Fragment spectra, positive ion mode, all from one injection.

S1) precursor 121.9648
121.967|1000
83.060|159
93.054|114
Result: Likely inorganic or metal-containing ion. A better scan would help confirm this. Estimated probability 0.55. RT = 545 s

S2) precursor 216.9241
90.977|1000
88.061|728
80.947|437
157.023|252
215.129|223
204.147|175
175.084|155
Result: Probably not a sample metabolite as such: salt cluster ion, C2O2ClF3Na3+. A better scan would help confirm this. Estimated probability 0.92. RT = 555 s

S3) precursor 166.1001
166.098|1000 "C8H12N3O+ precursor"
124.087|903 "C6H10N3+"
150.066|54 "C7H8N3O+"
107.058|35
84.043|31
125.089|31
109.077|27
149.065|23
135.057|20
91.054|20
120.075|20
149.094|18
Result: C8H12N3O+; most likely C8H11N3O as [M+H]+. No structure assigned. Estimated probability 0.82. RT = 565 s.
Ranked candidates for C8H11N3O [M+H]+: 0.08 CC(=O)Nc1ccc(C)c(N)n1 (in silico); 0.08 N-(2,4-diaminophenyl)acetamide, CC(=O)Nc1ccc(N)cc1N; 0.04 CC(=O)Nc1nc(N)ccc1C (in silico); 0.04 CC(=O)Nc1cc(C)cc(N)n1 (in silico); 0.76 none of these

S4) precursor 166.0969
166.098|1000 "C8H12N3O+ precursor"
124.087|752 "C6H10N3+"
125.086|67
84.042|56
148.084|43
126.080|27
108.067|18
123.090|15
124.052|15
Result: C8H12N3O+; most likely C8H11N3O as [M+H]+. No structure assigned. Class: Organonitrogen compounds. A better scan would help confirm this. Estimated probability 0.84. RT = 547 s

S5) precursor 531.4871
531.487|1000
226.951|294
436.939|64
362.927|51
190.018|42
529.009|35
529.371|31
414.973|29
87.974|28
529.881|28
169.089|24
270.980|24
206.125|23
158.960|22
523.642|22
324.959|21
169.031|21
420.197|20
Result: Composition C32H64N2NaO2+; not identified further. This ion alone may not settle the call. RT = 576 s

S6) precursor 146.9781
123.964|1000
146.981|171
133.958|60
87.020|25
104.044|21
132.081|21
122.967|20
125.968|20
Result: Likely inorganic or metal-containing ion. Estimated probability 0.80. RT = 562 s

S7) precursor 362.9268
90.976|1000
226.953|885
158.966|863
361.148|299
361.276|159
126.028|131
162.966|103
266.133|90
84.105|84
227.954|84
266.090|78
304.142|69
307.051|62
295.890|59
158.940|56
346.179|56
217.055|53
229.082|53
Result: Likely inorganic or metal-containing ion. Estimated probability 0.80. RT = 572 s

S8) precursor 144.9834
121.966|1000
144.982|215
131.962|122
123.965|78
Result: Likely inorganic or metal-containing ion. Estimated probability 0.80. RT = 569 s

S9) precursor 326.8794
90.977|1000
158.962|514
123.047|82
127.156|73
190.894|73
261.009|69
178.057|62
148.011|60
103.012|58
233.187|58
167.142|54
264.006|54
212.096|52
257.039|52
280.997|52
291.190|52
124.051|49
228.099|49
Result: Probably not a sample metabolite as such: salt cluster ion, C2H4O4Cl2F3Na3K+. A better scan would help confirm this. Estimated probability 0.88. RT = 546 s

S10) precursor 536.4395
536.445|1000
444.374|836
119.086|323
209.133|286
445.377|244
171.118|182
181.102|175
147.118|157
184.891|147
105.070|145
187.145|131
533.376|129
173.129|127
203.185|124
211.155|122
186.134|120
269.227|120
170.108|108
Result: Low-mass fragments fit 171.118 C13H15+, 147.118 C11H15+, 119.086 C9H11+, 105.070 C8H9+. Formula: undetermined. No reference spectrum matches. RT = 563 s

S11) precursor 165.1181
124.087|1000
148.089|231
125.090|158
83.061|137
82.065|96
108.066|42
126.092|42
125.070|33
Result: Formula: undetermined. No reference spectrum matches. RT = 544 s

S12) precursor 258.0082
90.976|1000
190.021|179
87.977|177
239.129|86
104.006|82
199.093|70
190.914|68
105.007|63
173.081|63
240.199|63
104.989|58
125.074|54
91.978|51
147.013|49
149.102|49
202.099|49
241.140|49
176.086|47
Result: Likely inorganic or metal-containing ion. A better scan would help confirm this. Estimated probability 0.61. RT = 573 s

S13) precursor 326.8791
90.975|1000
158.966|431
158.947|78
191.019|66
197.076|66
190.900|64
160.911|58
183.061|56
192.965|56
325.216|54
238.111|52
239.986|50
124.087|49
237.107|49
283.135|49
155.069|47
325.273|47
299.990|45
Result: Likely inorganic or metal-containing ion. Estimated probability 0.80. RT = 555 s

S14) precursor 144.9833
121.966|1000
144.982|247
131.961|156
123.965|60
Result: Best ion formula, uncertain: C5H2N2NaS+. The call may need more than this one scan. Some main peaks are unassigned, so the spectrum may be mixed. RT = 572 s

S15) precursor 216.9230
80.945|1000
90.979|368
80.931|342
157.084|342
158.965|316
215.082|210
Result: Probably not a sample metabolite as such: salt cluster ion, C2H2O4ClNa4+. Estimated probability 0.97. RT = 547 s

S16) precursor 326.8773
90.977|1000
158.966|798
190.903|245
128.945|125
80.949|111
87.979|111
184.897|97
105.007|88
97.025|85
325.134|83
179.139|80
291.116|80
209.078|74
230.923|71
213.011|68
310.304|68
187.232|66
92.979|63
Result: Probably not a sample metabolite as such: salt cluster ion, C2H6O6Cl2Na4K+. A better scan would help confirm this. Estimated probability 0.92. RT = 552 s

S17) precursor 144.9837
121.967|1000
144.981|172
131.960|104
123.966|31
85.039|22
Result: Best ion formula, uncertain: C5H2N2NaS+. A better scan would help confirm this. Some main peaks are unassigned, so the spectrum may be mixed. RT = 543 s

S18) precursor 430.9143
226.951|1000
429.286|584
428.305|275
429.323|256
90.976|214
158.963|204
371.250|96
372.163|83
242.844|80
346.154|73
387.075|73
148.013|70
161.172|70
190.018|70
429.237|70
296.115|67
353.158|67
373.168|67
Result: Likely inorganic or metal-containing ion. A better scan would help confirm this. Estimated probability 0.59. RT = 557 s

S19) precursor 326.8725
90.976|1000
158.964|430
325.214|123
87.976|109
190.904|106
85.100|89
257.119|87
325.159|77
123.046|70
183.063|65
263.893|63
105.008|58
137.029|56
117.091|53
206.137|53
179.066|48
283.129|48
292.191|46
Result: Likely inorganic or metal-containing ion. A better scan would help confirm this. Estimated probability 0.75. RT = 557 s

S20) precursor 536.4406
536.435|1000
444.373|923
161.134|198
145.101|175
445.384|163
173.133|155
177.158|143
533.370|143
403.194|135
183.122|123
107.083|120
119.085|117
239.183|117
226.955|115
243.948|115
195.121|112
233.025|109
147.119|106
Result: Low-mass fragments fit 173.133 C13H17+, 161.134 C12H17+. Formula: undetermined. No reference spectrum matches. RT = 562 s

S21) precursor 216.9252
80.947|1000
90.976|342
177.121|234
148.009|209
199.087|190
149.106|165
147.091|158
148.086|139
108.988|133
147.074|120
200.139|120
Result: Probably not a sample metabolite as such: salt cluster ion, C2O2ClF3Na3+. A better scan would help confirm this. Estimated probability 0.89. RT = 559 s

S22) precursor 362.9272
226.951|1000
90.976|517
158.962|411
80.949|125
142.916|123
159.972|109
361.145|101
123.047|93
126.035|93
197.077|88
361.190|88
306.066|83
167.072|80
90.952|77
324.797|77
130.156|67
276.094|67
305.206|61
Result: Likely inorganic or metal-containing ion. A better scan would help confirm this. Estimated probability 0.68. RT = 557 s

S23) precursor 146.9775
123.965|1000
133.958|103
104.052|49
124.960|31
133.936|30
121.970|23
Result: Likely inorganic or metal-containing ion. Estimated probability 0.80. RT = 555 s

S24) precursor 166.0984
166.098|1000 "C8H12N3O+ precursor"
124.087|861 "C6H10N3+"
125.074|159
84.042|130
148.090|99
149.081|46
107.061|28
108.046|28
122.088|24
126.092|21
Result: Best ion formula, uncertain: C8H12N3O+. A better scan would help confirm this. Estimated probability 0.57. RT = 573 s

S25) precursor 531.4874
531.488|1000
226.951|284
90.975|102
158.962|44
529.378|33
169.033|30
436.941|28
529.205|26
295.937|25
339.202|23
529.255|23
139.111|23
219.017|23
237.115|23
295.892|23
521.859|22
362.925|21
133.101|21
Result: Composition C32H64N2NaO2+; not identified further. This ion alone may not settle the call. RT = 577 s

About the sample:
Acquired on: impact
Method: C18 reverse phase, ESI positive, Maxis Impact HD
Run type: blank
Project: Malawi Legume Study
